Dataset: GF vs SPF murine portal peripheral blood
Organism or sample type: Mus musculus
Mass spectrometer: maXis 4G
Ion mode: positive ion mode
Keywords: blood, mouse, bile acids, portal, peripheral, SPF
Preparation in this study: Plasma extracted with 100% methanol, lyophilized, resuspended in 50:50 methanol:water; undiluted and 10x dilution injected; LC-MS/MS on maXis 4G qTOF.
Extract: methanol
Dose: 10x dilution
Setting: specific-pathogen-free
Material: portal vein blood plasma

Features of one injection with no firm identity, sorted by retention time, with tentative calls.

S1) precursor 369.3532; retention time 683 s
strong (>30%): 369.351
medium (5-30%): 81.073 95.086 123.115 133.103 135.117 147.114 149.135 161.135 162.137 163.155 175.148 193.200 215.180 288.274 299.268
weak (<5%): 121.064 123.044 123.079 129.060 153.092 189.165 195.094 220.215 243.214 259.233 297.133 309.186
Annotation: Ion formula probably C27H45+.

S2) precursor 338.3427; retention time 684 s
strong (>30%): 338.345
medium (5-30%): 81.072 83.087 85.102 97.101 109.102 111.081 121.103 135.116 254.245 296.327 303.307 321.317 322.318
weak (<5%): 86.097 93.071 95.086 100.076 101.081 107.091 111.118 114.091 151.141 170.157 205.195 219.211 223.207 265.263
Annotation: Tentatively the lipid FA 22:1 amide (C22H43NO, [M+H]+). Estimated probability 0.56.
Peak assignments: 338.345 C22H44NO+ (precursor); 321.317 C22H41O+ loss of NH3; 303.307 C22H39+ loss of H2O + NH3; 223.207 C15H27O+; 114.091 C6H12NO+; 111.118 C8H15+; 111.081 C7H11O+; 109.102 C8H13+; 100.076 C5H10NO+; 97.101 C7H13+; 95.086 C7H11+; 93.071 C7H9+; 86.097 C5H12N+; 85.102 C6H13+; 83.087 C6H11+

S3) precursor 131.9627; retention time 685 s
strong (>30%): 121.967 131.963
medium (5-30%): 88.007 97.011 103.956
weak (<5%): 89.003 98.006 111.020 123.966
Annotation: Reads as inorganic or metal-containing ion. Estimated probability 0.80.

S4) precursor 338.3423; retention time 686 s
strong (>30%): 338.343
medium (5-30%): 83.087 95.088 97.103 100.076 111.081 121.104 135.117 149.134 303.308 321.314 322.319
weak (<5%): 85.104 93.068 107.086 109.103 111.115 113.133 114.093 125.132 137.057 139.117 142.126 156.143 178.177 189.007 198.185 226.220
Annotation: The ion is C22H44NO+.

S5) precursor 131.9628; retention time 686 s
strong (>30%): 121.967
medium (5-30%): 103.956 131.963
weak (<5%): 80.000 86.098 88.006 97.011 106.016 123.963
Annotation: Reads as inorganic or metal-containing ion. Estimated probability 0.80.

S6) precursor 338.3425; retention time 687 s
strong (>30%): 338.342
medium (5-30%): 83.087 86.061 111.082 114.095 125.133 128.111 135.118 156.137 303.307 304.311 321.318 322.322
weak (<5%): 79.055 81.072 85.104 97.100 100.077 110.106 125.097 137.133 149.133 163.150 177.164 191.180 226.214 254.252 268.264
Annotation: Ion C22H44NO+, likely [M+H]+ of C22H43NO; structure open. Estimated probability 0.95.
Peak assignments: 338.342 C22H44NO+ (precursor); 321.318 C22H41O+ loss of NH3; 303.307 C22H39+ loss of H2O + NH3; 268.264 C17H34NO+ loss of C5H10; 177.164 C13H21+; 163.150 C12H19+; 149.133 C11H17+; 137.133 C10H17+; 135.118 C10H15+; 125.133 C9H17+; 125.097 C8H13O+; 100.077 C5H10NO+; 86.061 C4H8NO+; 83.087 C6H11+; 79.055 C6H7+

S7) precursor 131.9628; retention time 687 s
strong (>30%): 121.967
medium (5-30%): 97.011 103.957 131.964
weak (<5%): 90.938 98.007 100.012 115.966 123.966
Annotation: Reads as inorganic or metal-containing ion. Estimated probability 0.80.

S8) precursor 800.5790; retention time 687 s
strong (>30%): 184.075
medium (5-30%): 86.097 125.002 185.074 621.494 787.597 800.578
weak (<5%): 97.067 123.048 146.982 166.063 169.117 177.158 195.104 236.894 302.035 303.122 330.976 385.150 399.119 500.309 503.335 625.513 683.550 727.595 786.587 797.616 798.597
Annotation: Likely the lipid PC 36:3;O (C44H82NO9P, [M+H]+). Estimated probability 0.75.
Peak assignments: 800.578 C44H83NO9P+ (precursor); 184.075 C5H15NO4P+; 86.097 C5H12N+

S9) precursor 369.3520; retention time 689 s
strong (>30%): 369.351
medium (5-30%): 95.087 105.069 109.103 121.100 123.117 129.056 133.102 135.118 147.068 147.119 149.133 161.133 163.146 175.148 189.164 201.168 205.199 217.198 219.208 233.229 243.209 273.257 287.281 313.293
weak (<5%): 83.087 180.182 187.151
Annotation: The ion is C27H45+.

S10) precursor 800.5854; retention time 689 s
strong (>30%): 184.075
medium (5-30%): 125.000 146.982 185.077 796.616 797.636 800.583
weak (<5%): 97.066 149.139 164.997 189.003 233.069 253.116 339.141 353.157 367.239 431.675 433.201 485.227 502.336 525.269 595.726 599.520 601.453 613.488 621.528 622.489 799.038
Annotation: Tentatively the lipid PC 36:3;O (C44H82NO9P, [M+H]+). This scan alone may not settle the call. Estimated probability 0.68.
Peak assignments: 800.583 C44H83NO9P+ (precursor); 184.075 C5H15NO4P+; 125.000 C2H6O4P+; 97.066 C6H9O+

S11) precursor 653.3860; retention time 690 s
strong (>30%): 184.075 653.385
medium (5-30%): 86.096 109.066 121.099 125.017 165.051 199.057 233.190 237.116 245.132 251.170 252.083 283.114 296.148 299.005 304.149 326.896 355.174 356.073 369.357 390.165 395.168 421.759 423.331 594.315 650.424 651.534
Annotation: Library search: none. No confident formula. Mass differences fit C3H9N to 594.315.

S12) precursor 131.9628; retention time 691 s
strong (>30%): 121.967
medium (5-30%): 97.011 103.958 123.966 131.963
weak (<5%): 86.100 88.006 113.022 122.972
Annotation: Reads as inorganic or metal-containing ion. Estimated probability 0.80.

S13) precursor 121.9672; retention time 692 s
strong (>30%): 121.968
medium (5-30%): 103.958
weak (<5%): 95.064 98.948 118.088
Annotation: Reads as inorganic or metal-containing ion. This scan alone may not settle the call. Estimated probability 0.78.

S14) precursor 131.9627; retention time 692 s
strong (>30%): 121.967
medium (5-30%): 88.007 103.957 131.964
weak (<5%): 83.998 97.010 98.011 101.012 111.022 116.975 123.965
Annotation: Reads as inorganic or metal-containing ion. Estimated probability 0.80.

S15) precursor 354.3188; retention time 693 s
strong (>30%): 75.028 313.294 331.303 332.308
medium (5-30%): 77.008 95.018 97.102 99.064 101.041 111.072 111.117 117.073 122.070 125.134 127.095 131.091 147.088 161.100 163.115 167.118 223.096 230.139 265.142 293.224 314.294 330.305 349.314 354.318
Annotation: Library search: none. No confident formula.

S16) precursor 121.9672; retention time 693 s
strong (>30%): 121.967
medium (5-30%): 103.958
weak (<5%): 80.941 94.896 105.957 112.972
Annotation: Reads as inorganic or metal-containing ion. Estimated probability 0.65.

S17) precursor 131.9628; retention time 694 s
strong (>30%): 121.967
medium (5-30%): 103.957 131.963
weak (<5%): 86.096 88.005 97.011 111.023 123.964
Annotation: Reads as inorganic or metal-containing ion. Estimated probability 0.80.

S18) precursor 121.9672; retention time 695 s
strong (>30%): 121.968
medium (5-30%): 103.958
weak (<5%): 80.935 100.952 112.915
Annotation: Reads as inorganic or metal-containing ion. Estimated probability 0.65.

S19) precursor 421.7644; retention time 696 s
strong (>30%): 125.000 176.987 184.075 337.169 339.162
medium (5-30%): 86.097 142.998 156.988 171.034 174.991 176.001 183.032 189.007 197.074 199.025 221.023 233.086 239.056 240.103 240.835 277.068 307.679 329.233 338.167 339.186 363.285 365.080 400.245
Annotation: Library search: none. No confident formula.
